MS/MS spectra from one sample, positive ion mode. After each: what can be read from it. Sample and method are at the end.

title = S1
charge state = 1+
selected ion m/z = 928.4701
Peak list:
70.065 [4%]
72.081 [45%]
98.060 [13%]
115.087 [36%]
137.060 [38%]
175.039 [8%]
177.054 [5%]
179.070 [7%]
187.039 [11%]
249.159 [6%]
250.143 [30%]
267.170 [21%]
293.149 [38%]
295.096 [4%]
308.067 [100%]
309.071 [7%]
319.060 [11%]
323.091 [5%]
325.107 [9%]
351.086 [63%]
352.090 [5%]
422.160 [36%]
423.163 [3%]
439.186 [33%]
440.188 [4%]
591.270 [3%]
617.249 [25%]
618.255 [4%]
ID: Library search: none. No formula scored well. Small ions: 115.087 C5H11N2O+, 98.060 C5H8NO+, 72.081 C4H10N+. Retention time: 3.0 min.

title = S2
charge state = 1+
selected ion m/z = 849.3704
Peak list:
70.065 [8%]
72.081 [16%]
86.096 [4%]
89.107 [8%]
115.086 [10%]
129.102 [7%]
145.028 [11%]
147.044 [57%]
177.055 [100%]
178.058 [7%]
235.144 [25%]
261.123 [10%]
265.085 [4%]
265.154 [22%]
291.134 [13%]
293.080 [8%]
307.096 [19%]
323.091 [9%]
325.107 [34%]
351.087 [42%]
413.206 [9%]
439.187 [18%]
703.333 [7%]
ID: Tentative composition C47H53N4O11+. Retention time: 3.0 min.

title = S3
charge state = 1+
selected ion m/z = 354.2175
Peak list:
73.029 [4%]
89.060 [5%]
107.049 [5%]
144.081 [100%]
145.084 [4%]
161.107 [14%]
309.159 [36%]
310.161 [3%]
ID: Likely formula C21H24N2O2 ([M+NH4]+, ion C21H28N3O2+). Retention time: 3.0 min.
Ranked candidates for C21H24N2O2 [M+NH4]+: 7% O=C(CCCCc1ccc(O)cc1)NCCc1c[nH]c2ccccc12 (in silico); 3% CCOc1ccc(CCC(=O)NCCc2c[nH]c3ccccc23)cc1 (in silico); 90% none of these

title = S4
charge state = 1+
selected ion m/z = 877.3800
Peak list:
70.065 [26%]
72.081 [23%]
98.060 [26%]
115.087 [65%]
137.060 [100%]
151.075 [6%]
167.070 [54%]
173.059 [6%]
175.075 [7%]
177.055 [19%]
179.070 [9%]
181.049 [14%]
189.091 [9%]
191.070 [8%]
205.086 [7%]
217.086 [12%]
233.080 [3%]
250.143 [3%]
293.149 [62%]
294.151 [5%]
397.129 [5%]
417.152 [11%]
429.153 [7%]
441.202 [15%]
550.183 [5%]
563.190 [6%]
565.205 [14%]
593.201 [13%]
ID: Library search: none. No formula scored well. Small ions: 115.087 C5H11N2O+, 98.060 C5H8NO+, 72.081 C4H10N+, 70.065 C4H8N+. Often a marker: 70.065 (proline immonium); isomers are possible. Retention time: 3.0 min.

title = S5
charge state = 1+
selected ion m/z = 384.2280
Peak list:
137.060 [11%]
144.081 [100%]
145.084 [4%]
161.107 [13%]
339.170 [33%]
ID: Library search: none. Candidate ion formulas, none certain: C22H30N3O3+, score 0.51. If right, neutral C22H29N3O3, [M+H]+. If C22H30N3O3+: fragments: 339.170 C20H23N2O3+, 144.081 C10H10N+. Precursor loses C2H7N to 339.170. Retention time: 3.0 min.

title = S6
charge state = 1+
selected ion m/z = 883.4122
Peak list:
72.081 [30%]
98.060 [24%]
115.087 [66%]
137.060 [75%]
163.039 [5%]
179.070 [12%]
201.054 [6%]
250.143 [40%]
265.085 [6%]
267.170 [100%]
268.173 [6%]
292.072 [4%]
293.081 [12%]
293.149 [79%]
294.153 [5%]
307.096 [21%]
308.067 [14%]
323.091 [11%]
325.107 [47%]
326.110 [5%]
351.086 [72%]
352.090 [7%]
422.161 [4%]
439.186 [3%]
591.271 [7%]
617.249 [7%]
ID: Main product ions: 325.107 C19H17O5+, 293.149 C15H21N2O4+, 267.170 C14H23N2O3+, 250.143 C14H20NO3+, 137.060 C8H9O2+, 115.087 C5H11N2O+. Tentative composition C48H59N4O12+. Retention time: 3.0 min.

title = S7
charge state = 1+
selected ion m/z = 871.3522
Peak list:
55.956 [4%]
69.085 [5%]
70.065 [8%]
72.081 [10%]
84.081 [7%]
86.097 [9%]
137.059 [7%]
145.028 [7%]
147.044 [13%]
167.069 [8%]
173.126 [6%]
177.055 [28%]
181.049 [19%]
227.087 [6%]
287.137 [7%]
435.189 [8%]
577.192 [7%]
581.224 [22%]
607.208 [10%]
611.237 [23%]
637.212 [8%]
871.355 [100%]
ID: Tentative composition C47H52N4NaO11+. Another ion of the same compound would help confirm this. Retention time: 3.0 min.

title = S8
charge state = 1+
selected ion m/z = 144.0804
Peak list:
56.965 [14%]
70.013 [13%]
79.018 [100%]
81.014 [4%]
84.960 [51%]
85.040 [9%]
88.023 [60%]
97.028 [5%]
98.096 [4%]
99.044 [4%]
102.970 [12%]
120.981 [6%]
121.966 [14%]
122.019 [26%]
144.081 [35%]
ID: Tentative composition C10H10N+. This spectrum alone may not be enough to confirm it. Much of the strong signal is not assigned to this ion. Retention time: 2.9 min.

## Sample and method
Source given for the study: environmental samples
MS platform: Q Exactive
Preparation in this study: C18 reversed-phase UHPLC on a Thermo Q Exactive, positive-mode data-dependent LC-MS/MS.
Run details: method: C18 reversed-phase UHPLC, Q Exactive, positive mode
Study: EMP 500 Metabolomics
Keywords: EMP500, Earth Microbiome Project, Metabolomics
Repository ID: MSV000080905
